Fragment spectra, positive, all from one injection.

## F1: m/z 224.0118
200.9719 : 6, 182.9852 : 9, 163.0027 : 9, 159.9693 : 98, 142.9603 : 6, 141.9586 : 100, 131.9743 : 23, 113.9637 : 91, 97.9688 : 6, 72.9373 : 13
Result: Likely inorganic or metal-containing ion. (p = 0.80). Eluted at 4 s.

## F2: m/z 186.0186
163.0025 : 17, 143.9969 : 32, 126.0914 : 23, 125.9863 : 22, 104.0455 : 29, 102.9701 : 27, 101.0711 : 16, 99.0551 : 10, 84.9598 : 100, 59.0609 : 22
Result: Likely calcium adduct ion: CaC4H8N3O3+. (p = 0.56). Eluted at 4 s.

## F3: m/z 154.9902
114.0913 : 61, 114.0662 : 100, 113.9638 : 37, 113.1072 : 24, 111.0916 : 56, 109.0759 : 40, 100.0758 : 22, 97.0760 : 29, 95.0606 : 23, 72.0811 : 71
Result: Likely iron adduct ion: FeC4H7N2O+. A better scan would help confirm this. (p = 0.90). Eluted at 5 s.

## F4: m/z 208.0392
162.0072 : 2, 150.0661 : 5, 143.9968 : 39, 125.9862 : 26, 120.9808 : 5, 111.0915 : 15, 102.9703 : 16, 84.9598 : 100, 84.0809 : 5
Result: Likely calcium adduct ion: CaC7H10N3O2+. (p = 0.60). Eluted at 5 s.

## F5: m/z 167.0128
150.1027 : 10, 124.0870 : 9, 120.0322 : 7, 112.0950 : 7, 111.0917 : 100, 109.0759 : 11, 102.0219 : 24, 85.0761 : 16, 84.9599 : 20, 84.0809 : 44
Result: Likely calcium adduct ion: CaC5H7N2O2+. A better scan would help confirm this. (p = 0.87). Eluted at 13 s.

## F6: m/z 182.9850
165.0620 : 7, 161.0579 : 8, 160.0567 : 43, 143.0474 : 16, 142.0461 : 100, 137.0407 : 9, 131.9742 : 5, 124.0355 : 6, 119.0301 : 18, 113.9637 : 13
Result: Likely inorganic or metal-containing ion. A better scan would help confirm this. (p = 0.78). Eluted at 13 s.

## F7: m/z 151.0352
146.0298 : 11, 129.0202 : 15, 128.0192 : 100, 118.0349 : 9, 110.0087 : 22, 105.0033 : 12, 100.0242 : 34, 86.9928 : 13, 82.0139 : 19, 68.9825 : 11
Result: Likely magnesium adduct ion: MgC5H7N2O2+. (p = 0.79). Eluted at 13 s.

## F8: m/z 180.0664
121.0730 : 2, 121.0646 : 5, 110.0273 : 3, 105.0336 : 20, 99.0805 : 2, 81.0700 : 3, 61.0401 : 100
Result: Best ion formula, uncertain: C9H10NO3+. A better scan would help confirm this. Some main peaks are unassigned, so the spectrum may be mixed. Eluted at 28 s.

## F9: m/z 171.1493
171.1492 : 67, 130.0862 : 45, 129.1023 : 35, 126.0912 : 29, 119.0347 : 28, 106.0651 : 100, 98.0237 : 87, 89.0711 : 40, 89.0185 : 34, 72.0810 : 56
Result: Best ion formula, uncertain: C9H19N2O+. This spectrum alone may not be enough to confirm it. Some main peaks are unassigned, so the spectrum may be mixed. Eluted at 41 s.

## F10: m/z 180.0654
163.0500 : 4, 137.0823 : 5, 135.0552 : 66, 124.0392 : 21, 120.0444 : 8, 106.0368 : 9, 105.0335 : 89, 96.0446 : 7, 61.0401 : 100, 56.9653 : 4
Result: Best ion formula, uncertain: C9H10NO3+. Some main peaks are unassigned, so the spectrum may be mixed. Eluted at 67 s.

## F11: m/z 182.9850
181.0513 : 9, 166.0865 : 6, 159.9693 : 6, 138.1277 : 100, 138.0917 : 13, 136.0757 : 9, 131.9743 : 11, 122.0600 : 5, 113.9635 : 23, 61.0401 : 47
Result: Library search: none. No formula scored well. Eluted at 68 s.

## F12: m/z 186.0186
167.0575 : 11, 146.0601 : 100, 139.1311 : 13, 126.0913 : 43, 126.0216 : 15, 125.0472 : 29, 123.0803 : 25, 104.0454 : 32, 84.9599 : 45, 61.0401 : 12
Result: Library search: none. No formula scored well. Eluted at 71 s.

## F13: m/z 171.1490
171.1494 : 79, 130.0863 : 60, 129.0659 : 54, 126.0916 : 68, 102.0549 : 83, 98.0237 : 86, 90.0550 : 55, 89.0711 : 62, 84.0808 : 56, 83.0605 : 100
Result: Best ion formula, uncertain: C9H19N2O+. A better scan would help confirm this. Some main peaks are unassigned, so the spectrum may be mixed. Eluted at 76 s.

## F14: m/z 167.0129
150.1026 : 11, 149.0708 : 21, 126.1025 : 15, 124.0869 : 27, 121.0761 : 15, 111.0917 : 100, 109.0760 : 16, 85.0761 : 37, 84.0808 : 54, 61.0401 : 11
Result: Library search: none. No formula scored well. Eluted at 78 s.

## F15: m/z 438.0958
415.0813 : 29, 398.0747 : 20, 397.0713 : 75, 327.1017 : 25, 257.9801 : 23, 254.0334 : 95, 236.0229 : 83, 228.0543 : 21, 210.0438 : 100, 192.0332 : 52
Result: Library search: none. Candidate ion formulas, none certain: C18H20N3O8S+ 0.15. Eluted at 82 s.

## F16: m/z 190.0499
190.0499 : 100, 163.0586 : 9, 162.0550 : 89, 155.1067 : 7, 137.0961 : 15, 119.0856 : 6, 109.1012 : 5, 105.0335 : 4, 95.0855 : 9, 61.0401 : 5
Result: Ion C10H8NO3+, likely [M+H]+ of C10H7NO3; structure open. A better scan would help confirm this. (p = 0.87). Eluted at 89 s.
Candidates for C10H7NO3 [M+H]+, with the chance of each: Kynurenic acid, O=C(O)c1cc(=O)c2ccccc2[nH]1, p=0.39; (8-hydroxyquinolin-2-yl) formate, O=COc1ccc2cccc(O)c2n1, p=0.09; 8-hydroxy-2-quinolinecarboxylic acid, O=C(O)c1ccc2cccc(O)c2n1, p=0.03; none of these, p=0.49
Peak assignments: 190.0499 C10H8NO3+ (precursor); 162.0550 C9H8NO2+ (CO lost); 105.0335 C7H5O+ (C3H3NO2 lost)

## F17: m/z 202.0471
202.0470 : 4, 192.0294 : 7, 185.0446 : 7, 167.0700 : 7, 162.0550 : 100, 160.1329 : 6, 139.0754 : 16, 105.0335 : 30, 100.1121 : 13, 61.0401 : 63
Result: Likely Hippuric acid, O=C(O)CNC(=O)c1ccccc1 (C9H9NO3, [M+Na]+). Class: Benzene and substituted derivatives. Another ion of the same compound would help confirm this. (p = 0.79). Eluted at 90 s.
Peak assignments: 202.0470 C9H9NNaO3+ (precursor); 162.0550 C9H8NO2+ (HNaO lost); 105.0335 C7H5O+ benzoyl

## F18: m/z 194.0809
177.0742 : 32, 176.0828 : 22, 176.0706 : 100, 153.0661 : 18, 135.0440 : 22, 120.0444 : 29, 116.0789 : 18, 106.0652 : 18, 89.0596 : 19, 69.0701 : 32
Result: Ion C10H12NO3+, likely [M+H]+ of C10H11NO3; structure open. (p = 0.74). Eluted at 94 s.
Peak assignments: 176.0706 C10H10NO2+ (H2O lost); 135.0440 C8H7O2+ (C2H5NO lost); 120.0444 C7H6NO+ (C3H6O2 lost); 106.0652 C7H8N+ (C3H4O3 lost); 89.0596 C4H9O2+ (C6H3NO lost); 69.0701 C5H9+ (C5H3NO3 lost)

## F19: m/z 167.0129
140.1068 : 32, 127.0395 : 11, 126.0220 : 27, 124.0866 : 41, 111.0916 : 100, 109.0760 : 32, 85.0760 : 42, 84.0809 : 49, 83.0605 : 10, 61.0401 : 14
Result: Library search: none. No formula scored well. Eluted at 99 s.

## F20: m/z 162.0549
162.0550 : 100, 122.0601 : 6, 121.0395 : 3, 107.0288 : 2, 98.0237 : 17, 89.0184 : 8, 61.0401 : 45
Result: The ion is C9H8NO2+. Another ion of the same compound would help confirm this. Eluted at 116 s.

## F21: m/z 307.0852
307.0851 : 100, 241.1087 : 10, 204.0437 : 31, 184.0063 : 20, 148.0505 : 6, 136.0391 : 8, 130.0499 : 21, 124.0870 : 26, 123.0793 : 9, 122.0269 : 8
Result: Tentatively Cc1cc(C)nc(NS(=O)(=O)c2ccc(NC=O)cc2)n1 (C13H14N4O3S, [M+H]+). Class: Benzene and substituted derivatives. (p = 0.67). Eluted at 117 s.
Candidates for C13H14N4O3S [M+H]+, with the chance of each: Cc1cc(C)nc(NS(=O)(=O)c2ccc(NC=O)cc2)n1, p=0.67; none of these, p=0.33
Peak assignments: 307.0851 C13H15N4O3S+ (precursor); 241.1087 C13H13N4O+ (H2O2S lost); 204.0437 C6H10N3O3S+ (C7H5N lost); 184.0063 C7H6NO3S+ (C6H9N3 lost); 148.0505 C7H6N3O+ (C6H9NO2S lost); 136.0391 C7H6NO2+ (C6H9N3OS lost); 130.0499 C5H8NO3+ (C8H7N3S lost); 124.0870 C6H10N3+ (C7H5NO3S lost); 123.0793 C6H9N3+•; 122.0269 C3H8NO2S+ (C10H7N3O lost)

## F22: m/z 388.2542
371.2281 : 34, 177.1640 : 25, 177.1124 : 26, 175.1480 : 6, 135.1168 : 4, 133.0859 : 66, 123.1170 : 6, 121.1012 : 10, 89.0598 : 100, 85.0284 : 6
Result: Likely Octaethylene glycol, OCCOCCOCCOCCOCCOCCOCCOCCO (C16H34O9, [M+NH4]+). (p = 0.87). Eluted at 118 s.
Candidates for C16H34O9 [M+NH4]+, with the chance of each: Octaethylene glycol, OCCOCCOCCOCCOCCOCCOCCOCCO, p=0.87; none of these, p=0.13
Peak assignments: 371.2281 C16H35O9+ (NH3 lost); 177.1640 C13H21+; 177.1124 C8H17O4+; 175.1480 C13H19+; 133.0859 C6H13O3+; 123.1170 C9H15+; 121.1012 C9H13+; 89.0598 C4H9O2+; 85.0284 C4H5O2+

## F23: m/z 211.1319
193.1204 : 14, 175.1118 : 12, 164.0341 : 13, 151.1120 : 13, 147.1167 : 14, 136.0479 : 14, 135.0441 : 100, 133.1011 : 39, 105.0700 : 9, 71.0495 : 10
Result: The ion is C12H19O3+. A better scan would help confirm this. Some main peaks are unassigned, so the spectrum may be mixed. Eluted at 134 s.

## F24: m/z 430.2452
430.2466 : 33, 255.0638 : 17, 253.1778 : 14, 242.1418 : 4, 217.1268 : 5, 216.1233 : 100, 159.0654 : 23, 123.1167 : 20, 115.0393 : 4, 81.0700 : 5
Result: Likely COC(=O)CCC(=O)OCCN1C(C)(C)CC(OC(=O)CCC(=O)OC)CC1(C)C (C21H35NO8, [M+H]+). (p = 0.75). Eluted at 155 s.
Candidates for C21H35NO8 [M+H]+, with the chance of each: COC(=O)CCC(=O)OCCN1C(C)(C)CC(OC(=O)CCC(=O)OC)CC1(C)C, p=0.75; none of these, p=0.25
Peak assignments: 430.2466 C21H36NO8+ (precursor); 216.1233 C10H18NO4+; 159.0654 C7H11O4+; 123.1167 C9H15+; 115.0393 C5H7O3+; 81.0700 C6H9+

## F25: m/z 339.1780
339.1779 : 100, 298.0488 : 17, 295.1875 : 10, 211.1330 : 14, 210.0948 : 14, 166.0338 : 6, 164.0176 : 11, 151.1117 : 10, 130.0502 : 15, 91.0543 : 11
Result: Best ion formula, uncertain: C16H28NaO6+. Another ion of the same compound would help confirm this. Eluted at 172 s.

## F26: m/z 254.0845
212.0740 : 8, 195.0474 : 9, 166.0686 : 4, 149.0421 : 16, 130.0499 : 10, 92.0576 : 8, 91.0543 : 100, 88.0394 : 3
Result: Likely Benzylmercapturic acid, CC(=O)NC(CSCc1ccccc1)C(=O)O (C12H15NO3S, [M+H]+). (p = 0.78). Eluted at 173 s.
Candidates for C12H15NO3S [M+H]+, with the chance of each: Benzylmercapturic acid, CC(=O)NC(CSCc1ccccc1)C(=O)O, p=0.78; none of these, p=0.22
Peak assignments: 212.0740 C10H14NO2S+ (C2H2O lost); 195.0474 C10H11O2S+ (C2H5NO lost); 166.0686 C9H12NS+ (C3H4O3 lost); 149.0421 C9H9S+ (C3H7NO3 lost); 130.0499 C5H8NO3+ (C7H8S lost); 91.0543 C7H7+ benzyl/tropylium

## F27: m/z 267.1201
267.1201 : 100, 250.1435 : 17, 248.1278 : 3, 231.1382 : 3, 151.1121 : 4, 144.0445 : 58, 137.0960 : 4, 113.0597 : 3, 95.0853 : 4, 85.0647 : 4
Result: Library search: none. No formula scored well. By mass alone: 151.1121 C10H15O+, 137.0960 C9H13O+, 113.0597 C6H9O2+, 95.0853 C7H11+, 85.0647 C5H9O+. Eluted at 177 s.

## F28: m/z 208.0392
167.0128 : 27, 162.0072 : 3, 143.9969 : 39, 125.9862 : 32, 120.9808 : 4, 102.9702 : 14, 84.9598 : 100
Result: Likely calcium adduct ion: CaC7H10N3O2+. (p = 0.60). Eluted at 178 s.

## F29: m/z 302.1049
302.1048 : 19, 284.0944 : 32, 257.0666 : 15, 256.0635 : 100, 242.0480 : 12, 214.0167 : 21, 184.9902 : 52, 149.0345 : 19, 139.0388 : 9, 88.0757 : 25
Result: Likely 4-[3-hydroxypropyl(propyl)sulfamoyl]benzoic acid, CCCN(CCCO)S(=O)(=O)c1ccc(C(=O)O)cc1 (C13H19NO5S, [M+H]+). Class: Benzene and substituted derivatives. (p = 0.77). Eluted at 186 s.
Candidates for C13H19NO5S [M+H]+, with the chance of each: 4-[3-hydroxypropyl(propyl)sulfamoyl]benzoic acid, CCCN(CCCO)S(=O)(=O)c1ccc(C(=O)O)cc1, p=0.77; none of these, p=0.23
Peak assignments: 302.1048 C13H20NO5S+ (precursor); 284.0944 C13H18NO4S+ (H2O lost); 256.0635 C11H14NO4S+ (C2H6O lost); 242.0480 C10H12NO4S+ (C3H8O lost); 214.0167 C8H8NO4S+ (C5H12O lost); 184.9902 C7H5O4S+ (C6H15NO lost); 139.0388 C7H7O3+ (C6H13NO2S lost); 88.0757 C4H10NO+

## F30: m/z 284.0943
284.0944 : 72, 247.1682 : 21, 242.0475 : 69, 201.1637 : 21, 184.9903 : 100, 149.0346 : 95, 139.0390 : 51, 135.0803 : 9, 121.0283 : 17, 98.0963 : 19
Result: Best ion formula, uncertain: C13H18NO4S+. Class: Benzene and substituted derivatives. (p = 0.68). Eluted at 189 s.
Candidates for C13H17NO4S [M+H]+, with the chance of each: 4-[prop-2-enyl(propyl)sulfamoyl]benzoic acid, C=CCN(CCC)S(=O)(=O)c1ccc(C(=O)O)cc1 (in silico), p=0.15; none of these, p=0.85
Peak assignments: 284.0944 C13H18NO4S+ (precursor); 242.0475 C10H12NO4S+ (C3H6 lost); 184.9903 C7H5O4S+ (C6H13N lost); 139.0390 C7H7O3+ (C6H11NOS lost); 135.0803 C9H11O+ (C4H7NO3S lost); 121.0283 C7H5O2+ (C6H13NO2S lost); 98.0963 C6H12N+ (C7H6O4S lost)

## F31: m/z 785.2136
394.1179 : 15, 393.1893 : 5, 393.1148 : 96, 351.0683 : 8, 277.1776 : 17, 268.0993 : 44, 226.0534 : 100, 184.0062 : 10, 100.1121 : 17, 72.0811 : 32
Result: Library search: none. No formula scored well. By mass alone: 100.1121 C6H14N+, 72.0811 C4H10N+. Eluted at 201 s.

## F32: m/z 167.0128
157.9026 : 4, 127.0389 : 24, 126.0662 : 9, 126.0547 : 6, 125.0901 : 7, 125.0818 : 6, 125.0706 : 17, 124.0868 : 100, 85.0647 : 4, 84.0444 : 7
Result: Likely iron adduct ion: FeC5H12ONa+. A better scan would help confirm this. (p = 0.90). Eluted at 204 s.

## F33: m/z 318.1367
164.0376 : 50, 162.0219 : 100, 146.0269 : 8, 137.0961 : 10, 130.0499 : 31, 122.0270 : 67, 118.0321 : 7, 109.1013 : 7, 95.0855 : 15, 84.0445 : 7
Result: Best ion formula, uncertain: C14H24NO5S+. (p = 0.53). Eluted at 209 s.
Peak assignments: 164.0376 C5H10NO3S+ (C9H14O2 lost); 162.0219 C5H8NO3S+ (C9H16O2 lost); 146.0269 C5H8NO2S+ (C9H16O3 lost); 137.0961 C9H13O+ (C5H11NO4S lost); 130.0499 C5H8NO3+ (C9H16O2S lost); 122.0270 C3H8NO2S+ (C11H16O3 lost); 118.0321 C4H8NOS+; 109.1013 C8H13+; 95.0855 C7H11+; 84.0445 C4H6NO+

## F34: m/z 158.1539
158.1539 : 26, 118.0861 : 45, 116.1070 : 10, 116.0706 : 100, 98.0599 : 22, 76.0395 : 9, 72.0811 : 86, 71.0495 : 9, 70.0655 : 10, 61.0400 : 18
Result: Ion C9H20NO+, likely [M+H]+ of C9H19NO; structure open. Some main peaks are unassigned, so the spectrum may be mixed. Eluted at 213 s.

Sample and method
Sample origin: Rattus norvegicus
Mass spectrometer: Q Exactive
Preparation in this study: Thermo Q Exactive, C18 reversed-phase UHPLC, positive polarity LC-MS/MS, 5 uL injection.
This injection: method: C18 RP-UHPLC, Q Exactive, positive mode; material: urine
